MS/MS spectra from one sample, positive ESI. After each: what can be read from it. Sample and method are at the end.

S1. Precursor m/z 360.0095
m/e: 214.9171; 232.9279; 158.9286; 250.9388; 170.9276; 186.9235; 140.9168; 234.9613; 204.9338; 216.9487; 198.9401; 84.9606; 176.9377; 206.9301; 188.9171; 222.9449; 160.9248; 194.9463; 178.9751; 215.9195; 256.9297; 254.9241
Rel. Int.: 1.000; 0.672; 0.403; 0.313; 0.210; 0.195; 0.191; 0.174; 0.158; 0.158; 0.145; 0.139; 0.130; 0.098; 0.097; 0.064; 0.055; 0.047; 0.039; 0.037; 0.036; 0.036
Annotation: Reads as inorganic or metal-containing ion. tR 0.2 min.

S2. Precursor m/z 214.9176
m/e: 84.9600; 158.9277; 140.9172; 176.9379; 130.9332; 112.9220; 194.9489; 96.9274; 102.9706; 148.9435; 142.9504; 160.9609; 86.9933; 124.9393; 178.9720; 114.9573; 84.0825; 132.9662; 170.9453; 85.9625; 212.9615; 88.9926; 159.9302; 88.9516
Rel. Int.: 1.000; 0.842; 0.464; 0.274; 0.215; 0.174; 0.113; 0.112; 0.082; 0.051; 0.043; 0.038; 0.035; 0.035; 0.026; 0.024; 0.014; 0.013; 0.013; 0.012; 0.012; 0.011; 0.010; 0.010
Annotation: Reads as inorganic or metal-containing ion. tR 0.2 min.

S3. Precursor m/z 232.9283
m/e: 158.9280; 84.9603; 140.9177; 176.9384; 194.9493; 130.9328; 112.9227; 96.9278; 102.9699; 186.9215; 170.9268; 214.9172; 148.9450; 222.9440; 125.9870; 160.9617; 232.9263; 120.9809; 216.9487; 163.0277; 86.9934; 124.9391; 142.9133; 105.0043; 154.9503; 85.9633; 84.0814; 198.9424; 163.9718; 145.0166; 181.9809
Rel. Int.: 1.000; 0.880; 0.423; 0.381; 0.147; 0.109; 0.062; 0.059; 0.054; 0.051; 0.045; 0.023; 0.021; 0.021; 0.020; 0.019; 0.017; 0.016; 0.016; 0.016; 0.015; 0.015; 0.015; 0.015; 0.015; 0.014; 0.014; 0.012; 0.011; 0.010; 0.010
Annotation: Reads as inorganic or metal-containing ion. tR 0.2 min.

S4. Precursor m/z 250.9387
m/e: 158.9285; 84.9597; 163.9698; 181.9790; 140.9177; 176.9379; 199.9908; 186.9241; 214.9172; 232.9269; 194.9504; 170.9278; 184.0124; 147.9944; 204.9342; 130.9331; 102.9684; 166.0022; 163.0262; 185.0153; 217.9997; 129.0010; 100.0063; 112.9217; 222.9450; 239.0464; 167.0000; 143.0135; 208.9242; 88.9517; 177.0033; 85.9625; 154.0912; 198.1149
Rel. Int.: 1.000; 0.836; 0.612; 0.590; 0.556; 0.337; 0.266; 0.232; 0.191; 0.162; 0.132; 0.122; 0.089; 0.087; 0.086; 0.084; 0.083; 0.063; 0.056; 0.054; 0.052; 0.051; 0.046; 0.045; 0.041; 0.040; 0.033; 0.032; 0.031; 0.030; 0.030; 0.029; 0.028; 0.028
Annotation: Reads as inorganic or metal-containing ion. tR 0.2 min.

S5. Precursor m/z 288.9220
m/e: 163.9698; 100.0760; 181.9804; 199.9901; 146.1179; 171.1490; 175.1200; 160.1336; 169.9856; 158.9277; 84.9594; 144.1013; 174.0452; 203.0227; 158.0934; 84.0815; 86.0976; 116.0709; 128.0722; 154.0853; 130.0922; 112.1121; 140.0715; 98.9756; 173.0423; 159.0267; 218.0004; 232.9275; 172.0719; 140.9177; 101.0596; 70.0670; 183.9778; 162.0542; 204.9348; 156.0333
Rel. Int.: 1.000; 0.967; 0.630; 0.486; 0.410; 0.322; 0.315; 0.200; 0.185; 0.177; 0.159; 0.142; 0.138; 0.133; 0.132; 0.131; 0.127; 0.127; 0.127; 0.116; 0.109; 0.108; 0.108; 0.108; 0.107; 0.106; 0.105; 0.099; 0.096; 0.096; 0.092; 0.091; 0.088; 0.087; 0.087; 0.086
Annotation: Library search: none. No formula scored well. tR 0.3 min.

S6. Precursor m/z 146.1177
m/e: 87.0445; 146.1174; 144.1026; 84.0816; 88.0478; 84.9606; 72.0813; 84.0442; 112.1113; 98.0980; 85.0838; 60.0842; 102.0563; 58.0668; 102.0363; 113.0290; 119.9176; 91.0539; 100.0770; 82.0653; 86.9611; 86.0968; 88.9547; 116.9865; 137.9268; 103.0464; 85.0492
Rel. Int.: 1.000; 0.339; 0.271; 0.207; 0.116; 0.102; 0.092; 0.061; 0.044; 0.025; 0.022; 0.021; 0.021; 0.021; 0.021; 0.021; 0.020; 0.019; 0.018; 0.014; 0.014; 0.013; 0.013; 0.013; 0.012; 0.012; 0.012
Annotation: [M]+ of C7H16NO2; best candidate, uncertain: Acetylcholine, CC(=O)OCC[N+](C)(C)C. tR 0.3 min.
Candidates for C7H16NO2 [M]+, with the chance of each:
Acetylcholine, CC(=O)OCC[N+](C)(C)C 0.56
Deoxycarnitine, C[N+](C)(C)CCCC(=O)O 0.09
other 0.35
Peaks:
72.0813 C4H10N+
84.0442 C4H6NO+
84.0816 C5H10N+
87.0445 C4H7O2+
146.1174 C7H16NO2+ precursor

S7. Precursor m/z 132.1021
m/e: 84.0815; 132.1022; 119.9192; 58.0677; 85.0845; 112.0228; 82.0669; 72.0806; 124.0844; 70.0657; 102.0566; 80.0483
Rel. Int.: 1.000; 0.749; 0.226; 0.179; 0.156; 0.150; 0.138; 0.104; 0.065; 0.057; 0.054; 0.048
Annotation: The ion is C6H14NO2+. This scan alone may not settle the call. tR 0.3 min.
Peaks:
70.0657 C4H8N+
72.0806 C4H10N+
84.0815 C5H10N+
132.1022 C6H14NO2+ precursor

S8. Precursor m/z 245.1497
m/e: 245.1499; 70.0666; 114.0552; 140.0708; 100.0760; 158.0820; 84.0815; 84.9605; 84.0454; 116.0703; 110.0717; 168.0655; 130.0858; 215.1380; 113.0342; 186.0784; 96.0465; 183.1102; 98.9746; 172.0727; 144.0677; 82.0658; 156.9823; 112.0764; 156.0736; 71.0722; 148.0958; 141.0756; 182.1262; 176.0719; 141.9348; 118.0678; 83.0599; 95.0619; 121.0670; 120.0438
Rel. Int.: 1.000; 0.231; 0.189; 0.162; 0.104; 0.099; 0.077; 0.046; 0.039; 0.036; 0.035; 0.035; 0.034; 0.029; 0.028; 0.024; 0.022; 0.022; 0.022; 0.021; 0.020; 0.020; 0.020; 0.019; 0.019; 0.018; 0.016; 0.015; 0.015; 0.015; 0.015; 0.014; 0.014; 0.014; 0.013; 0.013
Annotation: Ion C11H21N2O4+, likely [M]+ of C11H21N2O4; structure open. Likely class: Carboxylic acids and derivatives. tR 0.4 min.
Candidates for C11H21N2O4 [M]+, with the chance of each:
C[N+](C)(C)C(CO)C(=O)N1CCCC1C(=O)O (in silico) 0.18
other 0.82
Peaks:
82.0658 C5H8N+
83.0599 C4H7N2+
84.0454 C4H6NO+
84.0815 C5H10N+
100.0760 C5H10NO+
112.0764 C6H10NO+
113.0342 C4H5N2O2+
114.0552 C5H8NO2+
116.0703 C5H10NO2+
120.0438 C7H6NO+
130.0858 C6H12NO2+
140.0708 C7H10NO2+
158.0820 C7H12NO3+
168.0655 C8H10NO3+
245.1499 C11H21N2O4+ precursor

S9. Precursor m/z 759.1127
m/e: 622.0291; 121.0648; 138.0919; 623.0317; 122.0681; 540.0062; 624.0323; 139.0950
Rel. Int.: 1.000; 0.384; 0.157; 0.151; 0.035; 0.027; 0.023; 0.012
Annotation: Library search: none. No formula scored well. Fragments with one fitting formula: 138.0919 C8H12NO+, 121.0648 C8H9O+. tR 0.5 min.

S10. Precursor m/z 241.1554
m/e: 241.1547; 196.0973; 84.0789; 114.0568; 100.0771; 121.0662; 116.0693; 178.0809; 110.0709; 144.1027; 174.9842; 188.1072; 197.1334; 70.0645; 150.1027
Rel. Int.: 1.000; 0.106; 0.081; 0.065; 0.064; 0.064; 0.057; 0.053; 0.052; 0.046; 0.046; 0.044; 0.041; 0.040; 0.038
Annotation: The ion is C12H21N2O3+. This scan alone may not settle the call. tR 0.6 min.

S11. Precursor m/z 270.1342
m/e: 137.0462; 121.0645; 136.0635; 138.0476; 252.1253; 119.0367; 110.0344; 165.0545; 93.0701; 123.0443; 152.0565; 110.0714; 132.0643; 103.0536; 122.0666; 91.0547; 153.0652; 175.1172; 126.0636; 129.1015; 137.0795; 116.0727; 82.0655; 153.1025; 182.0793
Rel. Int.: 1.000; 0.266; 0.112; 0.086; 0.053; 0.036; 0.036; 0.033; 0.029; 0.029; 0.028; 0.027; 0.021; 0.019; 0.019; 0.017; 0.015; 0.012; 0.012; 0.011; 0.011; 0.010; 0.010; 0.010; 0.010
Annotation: The ion is C13H20NO5+. This scan alone may not settle the call. tR 0.7 min.

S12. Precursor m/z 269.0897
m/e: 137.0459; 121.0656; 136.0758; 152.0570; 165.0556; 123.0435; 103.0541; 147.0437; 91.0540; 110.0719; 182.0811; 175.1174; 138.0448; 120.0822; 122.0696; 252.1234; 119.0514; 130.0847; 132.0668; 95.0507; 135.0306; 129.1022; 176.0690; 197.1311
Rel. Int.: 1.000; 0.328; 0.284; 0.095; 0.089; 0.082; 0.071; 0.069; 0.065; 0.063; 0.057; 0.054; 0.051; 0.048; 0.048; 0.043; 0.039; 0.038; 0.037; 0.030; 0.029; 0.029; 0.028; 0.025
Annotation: [M+H]+ of C10H12N4O5, probably Inosine, O=c1nc[nH]c2c1ncn2C1OC(CO)C(O)C1O. Likely class: Purine nucleosides. tR 0.7 min.
Candidates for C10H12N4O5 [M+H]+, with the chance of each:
Inosine, O=c1nc[nH]c2c1ncn2C1OC(CO)C(O)C1O 0.71
Allopurinol riboside, OCC1OC(n2ncc3c(O)ncnc32)C(O)C1O 0.13
other 0.16
Peaks:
91.0540 C7H7+
103.0541 C8H7+
110.0719 C5H8N3+
121.0656 C8H9O+
123.0435 C7H7O2+
136.0758 C8H10NO+
137.0459 C5H5N4O+ from *n1cnc2c(=O)nc[nH]c21
182.0811 C9H12NO3+

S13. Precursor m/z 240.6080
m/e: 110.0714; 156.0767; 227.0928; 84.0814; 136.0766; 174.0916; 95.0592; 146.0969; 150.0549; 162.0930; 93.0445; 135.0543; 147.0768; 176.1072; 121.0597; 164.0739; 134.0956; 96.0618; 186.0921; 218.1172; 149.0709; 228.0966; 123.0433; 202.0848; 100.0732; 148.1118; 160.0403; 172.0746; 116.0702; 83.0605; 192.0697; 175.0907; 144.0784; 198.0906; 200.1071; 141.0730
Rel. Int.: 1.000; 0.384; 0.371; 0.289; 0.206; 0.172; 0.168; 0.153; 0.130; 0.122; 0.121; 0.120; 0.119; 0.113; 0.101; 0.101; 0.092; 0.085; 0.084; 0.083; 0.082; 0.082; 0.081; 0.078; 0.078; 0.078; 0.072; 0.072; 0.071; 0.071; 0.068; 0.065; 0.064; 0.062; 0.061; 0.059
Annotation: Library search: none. No formula scored well. tR 0.7 min.

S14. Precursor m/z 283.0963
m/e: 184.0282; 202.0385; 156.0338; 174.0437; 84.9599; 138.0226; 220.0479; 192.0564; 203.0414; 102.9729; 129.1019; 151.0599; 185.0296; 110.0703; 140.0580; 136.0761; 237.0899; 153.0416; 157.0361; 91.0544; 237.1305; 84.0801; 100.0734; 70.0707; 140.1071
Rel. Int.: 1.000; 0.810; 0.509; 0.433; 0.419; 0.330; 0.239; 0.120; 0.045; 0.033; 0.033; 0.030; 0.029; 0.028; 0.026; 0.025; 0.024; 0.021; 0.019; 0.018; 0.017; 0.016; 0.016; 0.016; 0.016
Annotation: Likely calcium adduct ion: CaC11H19N2O4+. tR 0.8 min.

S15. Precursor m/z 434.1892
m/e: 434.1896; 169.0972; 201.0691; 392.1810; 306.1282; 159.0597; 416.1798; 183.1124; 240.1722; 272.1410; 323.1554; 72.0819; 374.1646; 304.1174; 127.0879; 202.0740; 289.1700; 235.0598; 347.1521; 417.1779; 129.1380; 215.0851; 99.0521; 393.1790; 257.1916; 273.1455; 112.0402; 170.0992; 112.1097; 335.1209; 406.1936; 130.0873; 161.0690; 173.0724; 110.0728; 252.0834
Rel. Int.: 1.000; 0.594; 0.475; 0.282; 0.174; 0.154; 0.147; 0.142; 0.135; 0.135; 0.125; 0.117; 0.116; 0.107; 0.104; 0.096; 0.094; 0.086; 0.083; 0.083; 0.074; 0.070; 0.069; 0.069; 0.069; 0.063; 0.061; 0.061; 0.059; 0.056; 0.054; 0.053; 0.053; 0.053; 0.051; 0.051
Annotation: Ion C17H32N5O4S2+, likely [M+H]+ of C17H31N5O4S2; structure open. This scan alone may not settle the call. tR 0.9 min.
Peaks:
112.0402 C5H6NO2+
129.1380 C7H17N2+
130.0873 C6H12NO2+
159.0597 C6H11N2OS+
169.0972 C8H13N2O2+
183.1124 C9H15N2O2+
235.0598 C10H9N3O4+•
289.1700 C12H25N4O2S+
306.1282 C15H20N3O2S+
335.1209 C12H23N4O3S2+
406.1936 C16H32N5O3S2+
416.1798 C17H30N5O3S2+
434.1896 C17H32N5O4S2+ precursor

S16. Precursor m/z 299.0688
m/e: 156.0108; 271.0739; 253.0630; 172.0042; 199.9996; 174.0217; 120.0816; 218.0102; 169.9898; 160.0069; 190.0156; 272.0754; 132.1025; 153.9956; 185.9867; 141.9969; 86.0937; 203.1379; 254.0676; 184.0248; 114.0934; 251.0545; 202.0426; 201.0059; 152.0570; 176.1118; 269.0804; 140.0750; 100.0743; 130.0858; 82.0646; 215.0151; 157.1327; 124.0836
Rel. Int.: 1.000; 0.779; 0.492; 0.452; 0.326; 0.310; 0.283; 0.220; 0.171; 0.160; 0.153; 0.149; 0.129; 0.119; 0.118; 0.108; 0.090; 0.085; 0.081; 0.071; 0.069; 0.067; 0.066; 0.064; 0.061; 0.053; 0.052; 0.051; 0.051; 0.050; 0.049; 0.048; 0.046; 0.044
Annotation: Likely iron adduct ion: FeC11H19N2O4+. tR 0.9 min.

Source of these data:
Organism: Acinonyx jubatus
MS platform: maXis
Preparation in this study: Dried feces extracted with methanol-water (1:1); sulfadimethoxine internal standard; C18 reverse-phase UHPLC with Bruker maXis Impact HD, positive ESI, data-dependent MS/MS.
Run details: material: feces; method: C18 positive ESI maXis; health: unhealthy; treatment: original diet (Special Beef)
Project: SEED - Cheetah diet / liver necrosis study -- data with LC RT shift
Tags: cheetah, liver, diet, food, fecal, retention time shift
